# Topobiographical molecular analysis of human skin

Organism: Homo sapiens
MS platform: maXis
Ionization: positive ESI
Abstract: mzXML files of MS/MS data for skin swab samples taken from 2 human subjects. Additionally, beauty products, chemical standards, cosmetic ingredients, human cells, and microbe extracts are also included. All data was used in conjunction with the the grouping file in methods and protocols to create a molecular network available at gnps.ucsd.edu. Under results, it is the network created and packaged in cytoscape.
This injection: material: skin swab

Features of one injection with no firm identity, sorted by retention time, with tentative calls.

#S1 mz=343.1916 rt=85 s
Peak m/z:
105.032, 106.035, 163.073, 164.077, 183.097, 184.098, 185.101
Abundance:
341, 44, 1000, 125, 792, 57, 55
Best ion formula, uncertain: C21H27O4+.
Fragment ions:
  163.073: C10H11O2+
  105.032: C7H5O+

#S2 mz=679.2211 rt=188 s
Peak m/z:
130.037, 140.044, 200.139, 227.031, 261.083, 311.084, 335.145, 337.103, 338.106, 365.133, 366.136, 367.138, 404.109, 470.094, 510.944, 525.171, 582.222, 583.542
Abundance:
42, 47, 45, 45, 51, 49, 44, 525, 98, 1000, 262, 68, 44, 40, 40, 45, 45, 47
Best ion formula, uncertain: C30H40NaO16+. This ion alone may not settle the call.
Fragment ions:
  261.083: C7H17O10+

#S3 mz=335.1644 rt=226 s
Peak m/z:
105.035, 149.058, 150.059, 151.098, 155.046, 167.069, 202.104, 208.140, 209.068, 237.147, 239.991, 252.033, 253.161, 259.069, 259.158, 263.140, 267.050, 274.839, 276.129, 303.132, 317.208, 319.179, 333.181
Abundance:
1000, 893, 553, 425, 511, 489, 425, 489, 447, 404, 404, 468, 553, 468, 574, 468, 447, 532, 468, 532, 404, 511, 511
Best ion formula, uncertain: C20H24NaO3+. This ion alone may not settle the call. Some main peaks are unassigned, so the spectrum may be mixed.

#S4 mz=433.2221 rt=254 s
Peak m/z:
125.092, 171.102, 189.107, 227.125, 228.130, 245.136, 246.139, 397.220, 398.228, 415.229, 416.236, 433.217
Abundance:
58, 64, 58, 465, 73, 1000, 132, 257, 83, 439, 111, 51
Best ion formula, uncertain: C24H33O7+. The call may need more than this one scan.
Fragment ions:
  433.217: C24H33O7+ precursor
  245.136: C12H21O5+
  227.125: C12H19O4+
  171.102: C9H15O3+

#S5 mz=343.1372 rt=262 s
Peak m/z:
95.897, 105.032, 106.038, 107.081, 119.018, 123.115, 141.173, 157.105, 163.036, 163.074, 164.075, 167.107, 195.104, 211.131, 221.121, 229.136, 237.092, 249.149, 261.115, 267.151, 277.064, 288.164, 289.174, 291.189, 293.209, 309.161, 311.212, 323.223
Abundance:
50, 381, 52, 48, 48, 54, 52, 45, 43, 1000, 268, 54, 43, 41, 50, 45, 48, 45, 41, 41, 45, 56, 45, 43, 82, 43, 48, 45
Best ion formula, uncertain: C16H23O8+. This ion alone may not settle the call.
Fragment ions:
  211.131: C12H19O3+
  167.107: C10H15O2+
  163.074: C10H11O2+
  123.115: C9H15+
  105.032: C7H5O+

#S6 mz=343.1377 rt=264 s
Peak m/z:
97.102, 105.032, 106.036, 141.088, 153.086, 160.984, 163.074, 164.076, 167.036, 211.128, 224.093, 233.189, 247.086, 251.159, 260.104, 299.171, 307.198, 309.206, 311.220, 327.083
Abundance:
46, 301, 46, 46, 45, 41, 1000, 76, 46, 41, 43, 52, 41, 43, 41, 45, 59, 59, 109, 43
Best ion formula, uncertain: C16H23O8+. This ion alone may not settle the call.
Fragment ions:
  163.074: C10H11O2+
  105.032: C7H5O+
  97.102: C7H13+

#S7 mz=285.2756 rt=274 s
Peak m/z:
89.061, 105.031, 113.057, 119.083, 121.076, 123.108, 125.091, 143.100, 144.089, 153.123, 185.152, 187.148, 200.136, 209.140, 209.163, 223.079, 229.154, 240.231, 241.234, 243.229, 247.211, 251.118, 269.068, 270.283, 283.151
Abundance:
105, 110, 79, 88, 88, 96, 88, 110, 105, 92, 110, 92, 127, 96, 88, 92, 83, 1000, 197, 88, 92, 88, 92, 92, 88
Best ion formula, uncertain: C18H37O2+. A better scan would help confirm this.

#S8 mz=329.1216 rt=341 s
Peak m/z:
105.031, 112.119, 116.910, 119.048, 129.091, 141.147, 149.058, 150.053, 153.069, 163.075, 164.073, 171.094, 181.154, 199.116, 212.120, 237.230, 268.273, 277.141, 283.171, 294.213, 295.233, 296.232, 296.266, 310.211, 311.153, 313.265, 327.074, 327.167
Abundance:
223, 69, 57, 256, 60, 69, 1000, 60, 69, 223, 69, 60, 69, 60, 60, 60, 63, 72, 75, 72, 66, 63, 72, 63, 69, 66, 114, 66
Likely formula C16H16N4O4 ([M+H]+, ion C16H17N4O4+). A better scan would help confirm this.
Fragment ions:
  163.075: C10H11O2+
  153.069: C12H9+
  150.053: C8H8NO2+
  149.058: C9H9O2+
  119.048: C8H7O+

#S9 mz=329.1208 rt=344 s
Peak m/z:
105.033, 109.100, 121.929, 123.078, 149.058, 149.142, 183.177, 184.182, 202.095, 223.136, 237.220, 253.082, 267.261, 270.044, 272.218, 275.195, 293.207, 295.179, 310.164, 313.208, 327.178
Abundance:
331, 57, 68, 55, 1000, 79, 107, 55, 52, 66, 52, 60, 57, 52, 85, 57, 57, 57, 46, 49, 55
Likely formula C16H16N4O4 ([M+H]+, ion C16H17N4O4+). A better scan would help confirm this.
Fragment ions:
  202.095: C11H12N3O+
  149.058: C9H9O2+
  109.100: C8H13+
  105.033: C7H5O+

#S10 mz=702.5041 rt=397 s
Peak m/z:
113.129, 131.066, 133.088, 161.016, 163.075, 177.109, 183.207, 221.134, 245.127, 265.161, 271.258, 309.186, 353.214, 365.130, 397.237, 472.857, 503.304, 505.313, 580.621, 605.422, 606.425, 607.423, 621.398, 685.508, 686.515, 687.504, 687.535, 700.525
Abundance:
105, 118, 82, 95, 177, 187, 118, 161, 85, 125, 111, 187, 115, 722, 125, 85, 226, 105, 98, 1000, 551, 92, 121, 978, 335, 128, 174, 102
Best ion formula, uncertain: C38H73NO8P+. The call may need more than this one scan.

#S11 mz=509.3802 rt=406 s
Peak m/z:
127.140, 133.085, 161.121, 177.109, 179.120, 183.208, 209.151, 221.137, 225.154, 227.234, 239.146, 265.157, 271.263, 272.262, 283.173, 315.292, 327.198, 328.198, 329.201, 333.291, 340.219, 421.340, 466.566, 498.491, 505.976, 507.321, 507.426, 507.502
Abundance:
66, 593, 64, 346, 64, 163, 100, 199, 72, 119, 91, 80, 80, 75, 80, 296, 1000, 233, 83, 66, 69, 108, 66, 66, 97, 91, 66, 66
Best ion formula, uncertain: C30H53O6+. A better scan would help confirm this.

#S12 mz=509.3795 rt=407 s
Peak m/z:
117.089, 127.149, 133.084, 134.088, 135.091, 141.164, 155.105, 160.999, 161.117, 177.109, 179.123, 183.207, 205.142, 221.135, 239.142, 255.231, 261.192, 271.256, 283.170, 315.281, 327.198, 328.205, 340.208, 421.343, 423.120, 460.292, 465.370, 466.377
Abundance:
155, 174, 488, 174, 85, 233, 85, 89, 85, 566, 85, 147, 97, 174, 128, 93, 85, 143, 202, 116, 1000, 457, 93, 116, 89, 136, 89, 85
Best ion formula, uncertain: C30H53O6+. A better scan would help confirm this.

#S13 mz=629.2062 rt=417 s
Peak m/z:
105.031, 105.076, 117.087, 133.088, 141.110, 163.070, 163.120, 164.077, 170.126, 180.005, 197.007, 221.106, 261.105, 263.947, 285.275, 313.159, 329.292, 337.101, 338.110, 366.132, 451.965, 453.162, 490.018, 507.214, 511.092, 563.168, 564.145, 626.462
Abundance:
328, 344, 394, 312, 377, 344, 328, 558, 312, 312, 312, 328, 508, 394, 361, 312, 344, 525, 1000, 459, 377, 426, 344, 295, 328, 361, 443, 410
Best ion formula, uncertain: C26H38NaO16+. This ion alone may not settle the call.

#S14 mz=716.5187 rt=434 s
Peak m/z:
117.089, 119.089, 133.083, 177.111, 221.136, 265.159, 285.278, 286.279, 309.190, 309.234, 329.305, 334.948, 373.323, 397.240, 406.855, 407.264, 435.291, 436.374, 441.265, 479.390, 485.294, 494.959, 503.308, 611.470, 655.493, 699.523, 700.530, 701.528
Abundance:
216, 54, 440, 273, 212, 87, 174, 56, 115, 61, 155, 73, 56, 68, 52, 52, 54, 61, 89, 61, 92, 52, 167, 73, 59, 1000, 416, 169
Best ion formula, uncertain: C35H74NO13+.
Fragment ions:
  655.493: C34H71O11+
  611.470: C32H67O10+
  503.308: C22H47O12+
  485.294: C22H45O11+
  479.390: C26H55O7+
  441.265: C20H41O10+
  397.240: C18H37O9+
  329.305: C20H41O3+
  309.190: C14H29O7+
  285.278: C18H37O2+
  265.159: C19H21O+
  221.136: C10H21O5+
  177.111: C8H17O4+
  133.083: C6H13O3+
  117.089: C6H13O2+
Structure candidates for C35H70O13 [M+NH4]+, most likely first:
  CCCCCCCCCCCCCCOCCOCCOCCOCCOCCOCCOCCOCCOCCOCCOC(=O)O (in silico) 0.14
  not listed 0.86

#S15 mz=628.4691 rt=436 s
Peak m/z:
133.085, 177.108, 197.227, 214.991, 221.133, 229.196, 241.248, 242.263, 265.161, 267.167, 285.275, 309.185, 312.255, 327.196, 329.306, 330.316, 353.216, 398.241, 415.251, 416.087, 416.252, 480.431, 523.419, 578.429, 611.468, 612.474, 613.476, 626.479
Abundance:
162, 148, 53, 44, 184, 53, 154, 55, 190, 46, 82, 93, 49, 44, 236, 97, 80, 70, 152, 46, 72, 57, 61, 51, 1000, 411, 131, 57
Best ion formula, uncertain: C34H66N3O5S+.
Fragment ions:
  578.429: C33H60N3O3S+
  415.251: C22H39O5S+
  398.241: C20H36N3O3S+
  353.216: C20H33O3S+
  285.275: C18H37O2+
  265.161: C16H25OS+
  241.248: C16H33O+
  197.227: C14H29+
Structure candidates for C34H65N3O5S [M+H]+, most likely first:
  Squalamine, CC(C)C(CCC(C)C1CCC2C3C(O)CC4CC(NCCCNCCCCN)CCC4(C)C3CCC12C)OS(=O)(=O)O 0.35
  not listed 0.65

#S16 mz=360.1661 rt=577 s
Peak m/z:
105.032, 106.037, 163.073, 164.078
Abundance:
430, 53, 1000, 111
Likely formula C16H22O8 ([M+NH4]+, ion C16H26NO8+). A better scan would help confirm this.
Fragment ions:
  163.073: C10H11O2+
  105.032: C7H5O+
